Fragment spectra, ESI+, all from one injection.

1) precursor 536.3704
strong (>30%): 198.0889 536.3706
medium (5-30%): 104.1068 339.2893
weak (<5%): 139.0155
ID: Likely the lipid LPC 19:1 or its isomer PC O-19:1 (C27H54NO7P, [M+H]+). Retention 525 s.
Annotated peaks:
m/z 536.3706 C27H55NO7P+ precursor
m/z 339.2893 C21H39O3+
m/z 198.0889 C6H17NO4P+
m/z 104.1068 C5H14NO+

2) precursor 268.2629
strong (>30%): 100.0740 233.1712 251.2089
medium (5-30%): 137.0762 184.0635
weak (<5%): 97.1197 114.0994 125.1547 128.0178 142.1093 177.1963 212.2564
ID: Best ion formula, uncertain: C17H34NO+. This scan alone may not settle the call. Some main peaks are unassigned, so the spectrum may be mixed. Retention 520 s.

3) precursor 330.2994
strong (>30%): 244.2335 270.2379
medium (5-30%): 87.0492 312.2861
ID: Best ion formula, uncertain: C19H40NO3+. Some main peaks are unassigned, so the spectrum may be mixed. Retention 521 s.

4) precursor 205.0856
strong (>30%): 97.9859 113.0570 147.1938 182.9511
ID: The ion is C12H13O3+. This scan alone may not settle the call. Retention 501 s.

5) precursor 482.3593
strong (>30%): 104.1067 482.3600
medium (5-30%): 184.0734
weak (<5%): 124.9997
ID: Likely the lipid LPC O-16:0 (C24H52NO6P, [M+H]+). Retention 486 s.
Annotated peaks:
m/z 482.3600 C24H53NO6P+ precursor
m/z 184.0734 C5H15NO4P+
m/z 124.9997 C2H6O4P+
m/z 104.1067 C5H14NO+

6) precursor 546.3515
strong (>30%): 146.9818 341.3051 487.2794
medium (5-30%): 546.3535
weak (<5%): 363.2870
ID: Likely the lipid LPC 18:0 (C26H54NO7P, [M+Na]+). Retention 516 s.
Annotated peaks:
m/z 546.3535 C26H54NNaO7P+ precursor
m/z 487.2794 C23H45NaO7P+ (loss of C3H9N)
m/z 341.3051 C21H41O3+
m/z 146.9818 C2H5NaO4P+

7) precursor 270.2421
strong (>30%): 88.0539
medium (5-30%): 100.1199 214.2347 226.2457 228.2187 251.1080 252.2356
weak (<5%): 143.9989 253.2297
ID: Best ion formula, uncertain: C16H32NO2+. Some main peaks are unassigned, so the spectrum may be mixed. Retention 457 s.

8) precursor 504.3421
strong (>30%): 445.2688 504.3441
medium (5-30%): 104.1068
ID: A weak lead: LPC O-16:0, C24H52NO6P, [M+Na]+. Retention 487 s.
Annotated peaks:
m/z 504.3441 C24H52NNaO6P+ precursor
m/z 445.2688 C21H43NaO6P+ (loss of C3H9N)
m/z 104.1068 C5H14NO+

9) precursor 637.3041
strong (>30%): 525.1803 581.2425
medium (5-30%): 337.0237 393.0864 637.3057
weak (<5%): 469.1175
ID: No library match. Ranked ion formulas (unconfirmed): C29H49O15+ (score 0.86, explains 92%). The first would be C29H48O15 as [M+H]+. Assuming C29H49O15+: main product ions: 581.2425 C25H41O15+, 525.1803 C21H33O15+, 469.1175 C17H25O15+, 393.0864 C11H21O15+, 337.0237 C7H13O15+. Losses from the precursor: C4H8 to 581.2425. Retention 473 s.

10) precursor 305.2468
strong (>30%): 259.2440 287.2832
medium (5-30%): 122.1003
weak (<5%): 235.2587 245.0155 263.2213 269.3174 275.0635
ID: The ion is C20H33O2+. This scan alone may not settle the call. Retention 535 s.

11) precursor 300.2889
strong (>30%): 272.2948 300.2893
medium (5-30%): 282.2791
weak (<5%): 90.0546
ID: C18H38NO2+; most likely C18H37NO2 as [M+H]+. No structure assigned. Retention 517 s.
Annotated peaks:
m/z 300.2893 C18H38NO2+ precursor
m/z 282.2791 C18H36NO+ (loss of H2O)
m/z 272.2948 C17H38NO+ (loss of CO)

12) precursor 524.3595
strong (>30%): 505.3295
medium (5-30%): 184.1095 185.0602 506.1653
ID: Best ion formula, uncertain: C26H53NO7P+. What was isolated is the M+2 isotope of that ion. Retention 456 s.

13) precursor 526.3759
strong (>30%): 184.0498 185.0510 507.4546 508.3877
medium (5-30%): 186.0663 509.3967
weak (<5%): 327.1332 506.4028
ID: Best ion formula, uncertain: C26H55NO7P+. What was isolated is the M+2 isotope of that ion. Retention 522 s.

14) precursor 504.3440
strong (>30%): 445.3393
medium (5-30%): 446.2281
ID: The ion is C26H51NO6P+. This scan alone may not settle the call. Retention 460 s.

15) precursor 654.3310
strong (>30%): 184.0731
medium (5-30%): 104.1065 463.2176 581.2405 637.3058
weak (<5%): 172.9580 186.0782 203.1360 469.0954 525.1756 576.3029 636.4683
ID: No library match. Ranked ion formulas (unconfirmed): C42H44N3O4+ (score 0.52, explains 68%). The first would be C42H43N3O4 as [M+H]+. Assuming C42H44N3O4+: assigned ions: 637.3058 C42H41N2O4+, 581.2405 C38H33N2O4+, 463.2176 C34H27N2+, 104.1065 C5H14NO+. Retention 469 s.

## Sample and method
Sample origin: Homo sapiens
Study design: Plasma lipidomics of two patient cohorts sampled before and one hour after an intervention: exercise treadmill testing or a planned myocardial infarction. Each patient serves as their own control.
Extract: modified Folch chloroform/methanol
Method: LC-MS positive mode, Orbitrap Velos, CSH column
Material: plasma
Data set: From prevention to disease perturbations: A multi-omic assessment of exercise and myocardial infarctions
